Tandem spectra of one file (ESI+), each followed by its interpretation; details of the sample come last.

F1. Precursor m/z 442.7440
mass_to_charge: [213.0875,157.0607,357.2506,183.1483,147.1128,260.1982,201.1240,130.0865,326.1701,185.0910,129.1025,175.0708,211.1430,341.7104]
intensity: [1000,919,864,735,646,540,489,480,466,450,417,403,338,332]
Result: Small ions: 157.0607 C6H9N2O3+, 147.1128 C6H15N2O2+, 130.0865 C6H12NO2+, 129.1025 C6H13N2O+. Formula: undetermined. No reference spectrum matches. RT = 3.5 min

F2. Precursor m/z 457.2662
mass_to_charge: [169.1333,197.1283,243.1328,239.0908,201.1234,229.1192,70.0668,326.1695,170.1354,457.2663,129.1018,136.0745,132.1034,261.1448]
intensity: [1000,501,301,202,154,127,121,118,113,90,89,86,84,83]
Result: Ion formula probably C21H37N4O7+. RT = 3.4 min.
Fragment ions: 457.2663: C21H37N4O7+ (precursor); 261.1448: C11H21N2O5+; 229.1192: C10H17N2O4+; 201.1234: C9H17N2O3+; 197.1283: C10H17N2O2+; 169.1333: C9H17N2O+; 129.1018: C6H13N2O+
Chance of each structure for C21H36N4O7 [M+H]+: 5% CCC(C)C(NC(=O)C(CCC(=O)O)NC(=O)C(NC(=O)C1CCCN1)C(C)C)C(=O)O (in silico); 5% CC(C)CC(NC(=O)C(CCC(=O)O)NC(=O)C(NC(=O)C1CCCN1)C(C)C)C(=O)O (in silico); 90% not listed

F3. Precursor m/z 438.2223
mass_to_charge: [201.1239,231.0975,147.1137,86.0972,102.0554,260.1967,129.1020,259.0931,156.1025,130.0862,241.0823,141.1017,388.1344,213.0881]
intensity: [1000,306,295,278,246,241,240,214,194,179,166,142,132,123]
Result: Small ions: 156.1025 C8H14NO2+, 102.0554 C4H8NO2+, 86.0972 C5H12N+. Possible markers: 86.0972 (leucine or isoleucine immonium). Formula: undetermined. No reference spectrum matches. RT = 3.4 min

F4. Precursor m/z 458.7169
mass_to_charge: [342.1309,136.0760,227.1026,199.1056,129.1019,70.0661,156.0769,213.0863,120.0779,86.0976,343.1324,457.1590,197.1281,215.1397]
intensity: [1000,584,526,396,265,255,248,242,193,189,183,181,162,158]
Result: Small ions: 156.0769 C6H10N3O2+, 136.0760 C8H10NO+. Possible markers: 136.0760 (tyrosine immonium). Formula: undetermined. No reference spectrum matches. RT = 3.5 min

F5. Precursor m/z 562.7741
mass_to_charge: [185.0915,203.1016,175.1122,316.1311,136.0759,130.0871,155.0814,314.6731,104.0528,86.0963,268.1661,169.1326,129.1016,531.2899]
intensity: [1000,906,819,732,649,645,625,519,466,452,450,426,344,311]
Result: Small ions: 136.0759 C8H10NO+, 130.0871 C6H12NO2+, 86.0963 C5H12N+. Possible markers: 136.0759 (tyrosine immonium), 86.0963 (leucine or isoleucine immonium). Formula: undetermined. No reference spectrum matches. RT = 3.5 min

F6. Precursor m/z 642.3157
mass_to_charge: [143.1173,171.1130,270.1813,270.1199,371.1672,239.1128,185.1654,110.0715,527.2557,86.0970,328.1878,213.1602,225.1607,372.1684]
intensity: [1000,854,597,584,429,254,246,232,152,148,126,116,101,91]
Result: Small ions: 171.1130 C8H15N2O2+, 110.0715 C5H8N3+, 86.0970 C5H12N+. Possible markers: 110.0715 (histidine immonium). Formula: undetermined. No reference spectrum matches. RT = 3.5 min

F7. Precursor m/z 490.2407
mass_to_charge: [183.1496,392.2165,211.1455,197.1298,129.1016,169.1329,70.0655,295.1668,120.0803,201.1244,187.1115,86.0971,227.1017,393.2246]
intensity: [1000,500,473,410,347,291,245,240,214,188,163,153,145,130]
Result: Small ions: 120.0803 C8H10N+, 86.0971 C5H12N+, 70.0655 C4H8N+. Possible markers: 120.0803 (phenylalanine immonium), 86.0971 (leucine or isoleucine immonium), 70.0655 (proline immonium). Formula: undetermined. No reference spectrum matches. RT = 3.5 min

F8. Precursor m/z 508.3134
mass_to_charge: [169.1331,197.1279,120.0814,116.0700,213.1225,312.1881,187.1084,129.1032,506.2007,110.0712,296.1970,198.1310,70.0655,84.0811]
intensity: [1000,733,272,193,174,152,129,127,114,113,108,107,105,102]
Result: Small ions: 120.0814 C8H10N+, 116.0700 C5H10NO2+, 110.0712 C5H8N3+, 84.0811 C5H10N+, 70.0655 C4H8N+. Possible markers: 120.0814 (phenylalanine immonium). Formula candidates: C25H42N5O6+ 0.09. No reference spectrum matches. RT = 3.5 min

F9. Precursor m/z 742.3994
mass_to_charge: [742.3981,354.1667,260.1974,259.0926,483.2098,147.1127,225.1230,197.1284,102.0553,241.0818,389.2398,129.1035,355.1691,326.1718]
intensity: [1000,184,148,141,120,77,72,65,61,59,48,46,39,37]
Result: Small ions: 147.1127 C6H15N2O2+, 102.0553 C4H8NO2+. Formula: undetermined. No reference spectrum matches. RT = 3.6 min

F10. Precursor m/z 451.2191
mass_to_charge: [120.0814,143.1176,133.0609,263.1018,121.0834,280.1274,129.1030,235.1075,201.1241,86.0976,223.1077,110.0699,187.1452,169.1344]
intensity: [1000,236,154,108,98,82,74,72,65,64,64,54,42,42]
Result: Ion formula probably C21H31N4O7+. This spectrum alone may not be enough to confirm it. RT = 3.5 min.
Fragment ions: 263.1018: C13H15N2O4+; 235.1075: C12H15N2O3+; 223.1077: C11H15N2O3+; 201.1241: C9H17N2O3+; 187.1452: C9H19N2O2+; 169.1344: C9H17N2O+; 143.1176: C7H15N2O+; 133.0609: C4H9N2O3+; 129.1030: C6H13N2O+; 120.0814: C8H10N+
Chance of each structure for C21H30N4O7 [M+H]+: 8% CC(C)CC(NC(=O)CNC(=O)C(CC(=O)O)NC(=O)C(N)Cc1ccccc1)C(=O)O (in silico); 3% CCC(C)C(NC(=O)CNC(=O)C(CC(=O)O)NC(=O)C(N)Cc1ccccc1)C(=O)O (in silico); 89% not listed

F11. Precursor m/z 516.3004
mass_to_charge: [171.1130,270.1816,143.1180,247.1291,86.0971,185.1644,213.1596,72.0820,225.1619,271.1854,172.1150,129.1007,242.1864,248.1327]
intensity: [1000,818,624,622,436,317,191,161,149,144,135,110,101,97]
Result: Ion formula probably C23H42N5O8+. A better scan would help confirm this. RT = 3.6 min.
Fragment ions: 270.1816: C13H24N3O3+; 247.1291: C10H19N2O5+; 242.1864: C12H24N3O2+; 213.1596: C11H21N2O2+; 185.1644: C10H21N2O+; 171.1130: C8H15N2O2+; 143.1180: C7H15N2O+; 86.0971: C5H12N+

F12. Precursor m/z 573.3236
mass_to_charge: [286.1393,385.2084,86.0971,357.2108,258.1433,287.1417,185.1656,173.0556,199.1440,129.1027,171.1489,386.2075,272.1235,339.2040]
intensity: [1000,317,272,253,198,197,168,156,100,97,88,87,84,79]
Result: Small ions: 173.0556 C6H9N2O4+, 129.1027 C6H13N2O+, 86.0971 C5H12N+. Possible markers: 86.0971 (leucine or isoleucine immonium). Formula: undetermined. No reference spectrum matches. RT = 3.5 min

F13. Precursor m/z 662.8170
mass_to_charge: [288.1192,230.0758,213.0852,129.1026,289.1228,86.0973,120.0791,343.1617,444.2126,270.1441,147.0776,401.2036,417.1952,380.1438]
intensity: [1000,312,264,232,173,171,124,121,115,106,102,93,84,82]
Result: Small ions: 129.1026 C6H13N2O+. Formula: undetermined. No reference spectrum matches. RT = 3.6 min

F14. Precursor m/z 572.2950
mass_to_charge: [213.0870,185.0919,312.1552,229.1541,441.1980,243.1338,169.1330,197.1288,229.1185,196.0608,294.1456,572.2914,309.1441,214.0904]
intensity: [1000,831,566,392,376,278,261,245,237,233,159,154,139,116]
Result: Formula: undetermined. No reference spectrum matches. RT = 3.6 min

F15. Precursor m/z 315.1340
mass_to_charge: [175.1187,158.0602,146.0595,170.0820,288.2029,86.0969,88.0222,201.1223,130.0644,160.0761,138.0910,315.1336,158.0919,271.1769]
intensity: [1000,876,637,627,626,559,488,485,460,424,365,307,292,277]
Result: Ion formula probably C17H19N2O4+. RT = 3.6 min.
Fragment ions: 315.1336: C17H19N2O4+ (precursor); 170.0820: C8H12NO3+; 160.0761: C10H10NO+; 158.0602: C10H8NO+; 146.0595: C9H8NO+; 138.0910: C8H12NO+; 130.0644: C9H8N+; 86.0969: C5H12N+

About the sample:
Source given for the study: food metagenome
MS platform: maXis
Run details: extract: ethanol; method: C18 reversed-phase UHPLC, maXis Impact, positive mode; material: beef
Dataset: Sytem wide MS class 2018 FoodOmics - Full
